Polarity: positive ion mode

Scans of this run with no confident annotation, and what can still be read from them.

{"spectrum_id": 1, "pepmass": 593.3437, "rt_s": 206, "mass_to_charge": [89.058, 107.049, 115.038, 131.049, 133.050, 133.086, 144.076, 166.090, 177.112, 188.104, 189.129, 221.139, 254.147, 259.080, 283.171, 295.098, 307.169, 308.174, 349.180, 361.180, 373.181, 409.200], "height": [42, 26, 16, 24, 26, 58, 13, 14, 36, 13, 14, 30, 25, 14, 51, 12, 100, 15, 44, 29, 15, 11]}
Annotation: Small ions: 144.076 C5H10N3O2+, 133.086 C6H13O3+, 133.050 C6H5N4+, 115.038 C5H7O3+, 107.049 C7H7O+. No confident formula. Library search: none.

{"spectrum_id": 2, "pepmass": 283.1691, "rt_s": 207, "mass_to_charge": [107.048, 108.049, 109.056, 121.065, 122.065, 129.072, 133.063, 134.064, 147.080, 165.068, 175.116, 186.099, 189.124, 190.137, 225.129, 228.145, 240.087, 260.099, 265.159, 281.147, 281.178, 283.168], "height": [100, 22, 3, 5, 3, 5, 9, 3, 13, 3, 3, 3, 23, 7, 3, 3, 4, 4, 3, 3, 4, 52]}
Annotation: Composition C19H23O2+; not identified further. A better scan would help confirm this. Much of the strong signal is not assigned to this ion.

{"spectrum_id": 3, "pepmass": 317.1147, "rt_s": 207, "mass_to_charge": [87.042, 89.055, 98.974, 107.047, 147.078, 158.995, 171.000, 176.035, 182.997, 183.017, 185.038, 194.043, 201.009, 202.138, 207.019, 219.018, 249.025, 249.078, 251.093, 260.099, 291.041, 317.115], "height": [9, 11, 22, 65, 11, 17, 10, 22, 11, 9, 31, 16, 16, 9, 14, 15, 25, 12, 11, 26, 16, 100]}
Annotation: Composition C19H18NaO3+; not identified further. This ion alone may not settle the call. Much of the strong signal is not assigned to this ion.

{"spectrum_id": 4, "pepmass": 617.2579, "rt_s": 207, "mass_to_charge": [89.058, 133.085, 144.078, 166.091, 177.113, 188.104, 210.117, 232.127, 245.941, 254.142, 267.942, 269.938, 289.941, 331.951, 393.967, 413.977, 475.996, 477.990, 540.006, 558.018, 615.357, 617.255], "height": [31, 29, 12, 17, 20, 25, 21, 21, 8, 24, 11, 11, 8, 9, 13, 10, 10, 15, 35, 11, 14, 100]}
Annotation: Tentative composition C30H42NaO12+. A better scan would help confirm this.

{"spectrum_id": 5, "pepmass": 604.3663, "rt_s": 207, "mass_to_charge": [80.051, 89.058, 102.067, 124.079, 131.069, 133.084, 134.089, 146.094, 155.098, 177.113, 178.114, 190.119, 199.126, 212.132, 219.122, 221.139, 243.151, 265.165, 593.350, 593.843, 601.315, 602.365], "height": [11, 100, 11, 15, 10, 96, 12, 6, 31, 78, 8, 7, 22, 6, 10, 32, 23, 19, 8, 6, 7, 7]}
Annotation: Tentative composition C30H54NO11+. A better scan would help confirm this. Much of the strong signal is not assigned to this ion.

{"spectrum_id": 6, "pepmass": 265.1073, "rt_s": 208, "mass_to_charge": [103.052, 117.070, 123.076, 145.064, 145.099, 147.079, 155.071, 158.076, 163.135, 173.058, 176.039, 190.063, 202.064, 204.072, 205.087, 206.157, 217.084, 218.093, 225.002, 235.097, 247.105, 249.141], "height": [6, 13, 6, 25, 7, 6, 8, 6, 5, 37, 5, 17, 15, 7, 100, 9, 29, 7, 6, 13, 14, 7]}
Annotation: Tentative composition C14H17O5+.

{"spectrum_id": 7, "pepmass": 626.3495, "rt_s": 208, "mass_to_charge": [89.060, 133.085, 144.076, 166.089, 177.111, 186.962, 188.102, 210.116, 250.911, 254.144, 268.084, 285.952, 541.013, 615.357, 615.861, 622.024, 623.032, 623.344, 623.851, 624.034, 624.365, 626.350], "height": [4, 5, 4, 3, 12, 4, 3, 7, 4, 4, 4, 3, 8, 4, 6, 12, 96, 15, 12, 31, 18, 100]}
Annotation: Tentative composition C30H53NNaO11+. This ion alone may not settle the call.

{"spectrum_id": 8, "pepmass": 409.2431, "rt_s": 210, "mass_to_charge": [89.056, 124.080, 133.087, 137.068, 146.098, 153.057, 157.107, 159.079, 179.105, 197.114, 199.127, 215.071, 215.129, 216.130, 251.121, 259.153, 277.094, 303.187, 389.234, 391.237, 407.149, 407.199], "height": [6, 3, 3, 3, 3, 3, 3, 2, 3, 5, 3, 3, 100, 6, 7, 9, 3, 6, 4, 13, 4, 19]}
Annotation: Tentative composition C19H37O9+. A better scan would help confirm this.

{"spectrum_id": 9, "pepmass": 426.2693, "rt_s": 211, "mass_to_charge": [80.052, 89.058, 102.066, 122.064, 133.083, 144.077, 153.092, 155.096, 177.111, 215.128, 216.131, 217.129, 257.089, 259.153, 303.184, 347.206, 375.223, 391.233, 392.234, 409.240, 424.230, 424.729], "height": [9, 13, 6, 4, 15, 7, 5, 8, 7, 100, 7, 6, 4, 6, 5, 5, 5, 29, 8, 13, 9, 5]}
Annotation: Ion C19H40NO9+, likely [M+NH4]+ of C19H36O9; structure open. A better scan would help confirm this. Estimated probability 0.83.
Possible structures for C19H36O9 [M+NH4]+ (probability): 0.16 O=C(O)CCCCCCCC(=O)OCCOCCOCCOCCOCCO (in silico); 0.84 none of these
Annotated peaks: 177.111: C8H17O4+; 215.128: C11H19O4+; 347.206: C17H31O7+ (C2H9NO2 lost); 409.240: C19H37O9+ (NH3 lost)

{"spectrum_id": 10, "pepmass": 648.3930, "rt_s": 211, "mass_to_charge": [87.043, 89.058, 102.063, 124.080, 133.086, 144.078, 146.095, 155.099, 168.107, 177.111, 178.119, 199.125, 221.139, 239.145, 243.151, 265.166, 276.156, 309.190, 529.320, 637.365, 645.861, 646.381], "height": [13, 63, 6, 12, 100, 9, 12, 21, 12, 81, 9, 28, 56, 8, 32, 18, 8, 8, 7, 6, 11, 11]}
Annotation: Tentative composition C32H58NO12+. A better scan would help confirm this. Estimated probability 0.75.
Annotated peaks: 87.043: C4H7O2+; 133.086: C6H13O3+; 177.111: C8H17O4+; 221.139: C10H21O5+; 265.166: C15H23NO3+•; 309.190: C14H29O7+; 529.320: C24H49O12+

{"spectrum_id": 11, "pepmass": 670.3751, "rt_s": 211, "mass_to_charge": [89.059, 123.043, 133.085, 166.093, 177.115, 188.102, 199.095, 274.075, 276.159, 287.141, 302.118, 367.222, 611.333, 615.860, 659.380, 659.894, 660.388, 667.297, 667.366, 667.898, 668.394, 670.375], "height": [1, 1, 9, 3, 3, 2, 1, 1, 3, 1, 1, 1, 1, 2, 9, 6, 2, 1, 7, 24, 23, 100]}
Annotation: Tentative composition C32H57NNaO12+. This ion alone may not settle the call.

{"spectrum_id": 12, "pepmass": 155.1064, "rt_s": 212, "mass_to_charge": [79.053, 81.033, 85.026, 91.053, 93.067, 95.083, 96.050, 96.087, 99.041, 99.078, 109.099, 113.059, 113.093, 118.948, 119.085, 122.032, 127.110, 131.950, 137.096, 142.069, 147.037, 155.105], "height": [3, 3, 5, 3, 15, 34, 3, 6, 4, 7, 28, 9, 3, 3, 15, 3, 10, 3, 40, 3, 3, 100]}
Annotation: Composition C9H15O2+; not identified further. A better scan would help confirm this.

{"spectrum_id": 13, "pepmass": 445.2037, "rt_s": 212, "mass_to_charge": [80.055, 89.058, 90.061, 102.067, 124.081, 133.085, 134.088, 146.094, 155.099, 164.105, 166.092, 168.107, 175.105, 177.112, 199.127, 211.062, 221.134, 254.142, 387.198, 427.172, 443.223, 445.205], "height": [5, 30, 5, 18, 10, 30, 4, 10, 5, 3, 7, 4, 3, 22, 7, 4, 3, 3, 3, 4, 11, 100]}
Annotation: Small ions: 133.085 C6H13O3+. No confident formula. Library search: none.

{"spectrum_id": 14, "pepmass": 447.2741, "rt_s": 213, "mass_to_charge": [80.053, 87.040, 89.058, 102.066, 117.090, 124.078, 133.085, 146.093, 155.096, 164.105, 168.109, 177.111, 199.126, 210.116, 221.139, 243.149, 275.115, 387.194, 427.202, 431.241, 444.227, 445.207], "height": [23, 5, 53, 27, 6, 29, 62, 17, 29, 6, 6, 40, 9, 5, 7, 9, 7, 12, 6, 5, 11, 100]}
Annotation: Tentative composition C26H39O6+. A better scan would help confirm this. Much of the strong signal is not assigned to this ion.

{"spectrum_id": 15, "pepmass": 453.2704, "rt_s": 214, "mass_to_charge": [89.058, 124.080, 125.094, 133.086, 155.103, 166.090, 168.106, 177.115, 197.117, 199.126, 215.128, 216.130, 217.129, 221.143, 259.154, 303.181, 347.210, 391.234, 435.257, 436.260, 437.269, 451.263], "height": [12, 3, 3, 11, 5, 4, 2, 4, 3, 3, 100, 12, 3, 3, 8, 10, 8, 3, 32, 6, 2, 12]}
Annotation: Ion C21H41O10+, likely [M+H]+ of C21H40O10; structure open. A better scan would help confirm this. Estimated probability 0.77.
Possible structures for C21H40O10 [M+H]+ (probability): 0.15 O=C(O)CCCCCCCC(=O)OCCOCCOCCOCCOCCOCCO (in silico); 0.85 none of these
Annotated peaks: 133.086: C6H13O3+; 215.128: C11H19O4+; 259.154: C13H23O5+; 303.181: C15H27O6+; 435.257: C21H39O9+ (H2O lost)

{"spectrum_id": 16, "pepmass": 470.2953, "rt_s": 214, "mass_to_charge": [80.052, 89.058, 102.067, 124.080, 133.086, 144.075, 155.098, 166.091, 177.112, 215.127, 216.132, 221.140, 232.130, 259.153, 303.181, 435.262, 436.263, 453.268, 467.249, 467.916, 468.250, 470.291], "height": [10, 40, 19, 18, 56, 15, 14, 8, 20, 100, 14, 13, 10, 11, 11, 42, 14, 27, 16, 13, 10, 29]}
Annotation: Ion C21H44NO10+, likely [M+NH4]+ of C21H40O10; structure open. Estimated probability 0.90.
Possible structures for C21H40O10 [M+NH4]+ (probability): 0.17 O=C(O)CCCCCCCC(=O)OCCOCCOCCOCCOCCOCCO (in silico); 0.83 none of these
Annotated peaks: 133.086: C6H13O3+; 177.112: C8H17O4+; 215.127: C11H19O4+; 221.140: C13H19NO2+•; 453.268: C21H41O10+ (NH3 lost); 470.291: C21H44NO10+ (precursor)

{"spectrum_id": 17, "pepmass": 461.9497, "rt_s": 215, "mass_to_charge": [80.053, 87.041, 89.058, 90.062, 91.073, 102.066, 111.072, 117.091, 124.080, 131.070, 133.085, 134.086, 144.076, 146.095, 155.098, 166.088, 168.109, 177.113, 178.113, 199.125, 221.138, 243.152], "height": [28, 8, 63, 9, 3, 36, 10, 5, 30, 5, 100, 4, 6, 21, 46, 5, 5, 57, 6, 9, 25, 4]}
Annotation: Small ions: 144.076 C5H10N3O2+, 131.070 C6H11O3+, 117.091 C6H13O2+. No confident formula. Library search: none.

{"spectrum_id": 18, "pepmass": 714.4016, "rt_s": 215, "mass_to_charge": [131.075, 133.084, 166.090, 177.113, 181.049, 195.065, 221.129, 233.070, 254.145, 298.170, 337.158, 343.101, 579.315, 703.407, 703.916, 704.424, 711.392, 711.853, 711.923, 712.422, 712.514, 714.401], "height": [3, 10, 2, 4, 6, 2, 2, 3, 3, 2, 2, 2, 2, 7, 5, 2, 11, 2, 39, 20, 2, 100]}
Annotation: Tentative composition C34H61NNaO13+. This ion alone may not settle the call.

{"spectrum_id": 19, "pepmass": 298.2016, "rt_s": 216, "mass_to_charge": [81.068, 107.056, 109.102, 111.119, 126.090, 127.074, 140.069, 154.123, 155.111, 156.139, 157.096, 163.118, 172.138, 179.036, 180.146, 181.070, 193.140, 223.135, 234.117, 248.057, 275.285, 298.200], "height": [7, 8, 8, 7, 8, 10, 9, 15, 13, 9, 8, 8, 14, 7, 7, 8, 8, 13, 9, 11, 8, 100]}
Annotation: Tentative composition C16H28NO4+.

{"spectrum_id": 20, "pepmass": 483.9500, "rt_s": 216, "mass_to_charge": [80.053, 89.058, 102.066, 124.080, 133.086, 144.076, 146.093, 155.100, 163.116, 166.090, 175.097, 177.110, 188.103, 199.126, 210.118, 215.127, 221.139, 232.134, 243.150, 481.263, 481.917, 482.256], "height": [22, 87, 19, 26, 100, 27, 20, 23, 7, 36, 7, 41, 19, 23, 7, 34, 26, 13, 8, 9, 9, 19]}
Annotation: Small ions: 144.076 C5H10N3O2+, 133.086 C6H13O3+, 102.066 C3H8N3O+. No confident formula. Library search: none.

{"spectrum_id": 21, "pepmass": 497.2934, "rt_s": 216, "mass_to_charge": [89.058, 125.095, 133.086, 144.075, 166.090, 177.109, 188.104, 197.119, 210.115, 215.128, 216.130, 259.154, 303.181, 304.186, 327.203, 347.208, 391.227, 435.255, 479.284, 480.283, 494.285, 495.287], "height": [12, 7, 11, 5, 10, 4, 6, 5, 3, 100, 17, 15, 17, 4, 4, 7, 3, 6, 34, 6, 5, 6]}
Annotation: Tentative composition C23H45O11+. A better scan would help confirm this. Estimated probability 0.65.
Possible structures for C23H44O11 [M+H]+ (probability): 0.11 C#CCOCCOCCOCCOCCOCCOCCOCCOCCOCCOCCO; 0.89 none of these
Annotated peaks: 125.095: C8H13O+; 133.086: C6H13O3+; 215.128: C11H19O4+; 259.154: C13H23O5+; 479.284: C23H43O10+ (H2O lost)

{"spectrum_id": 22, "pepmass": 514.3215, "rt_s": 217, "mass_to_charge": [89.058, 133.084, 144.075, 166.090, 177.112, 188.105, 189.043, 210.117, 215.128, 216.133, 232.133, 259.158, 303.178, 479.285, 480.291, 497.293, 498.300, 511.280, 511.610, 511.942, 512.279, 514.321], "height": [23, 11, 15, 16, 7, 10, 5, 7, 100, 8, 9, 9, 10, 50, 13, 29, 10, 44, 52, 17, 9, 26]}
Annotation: Losses from the precursor: NH3 to 497.293, H2O + NH3 to 479.285. No confident formula. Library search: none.
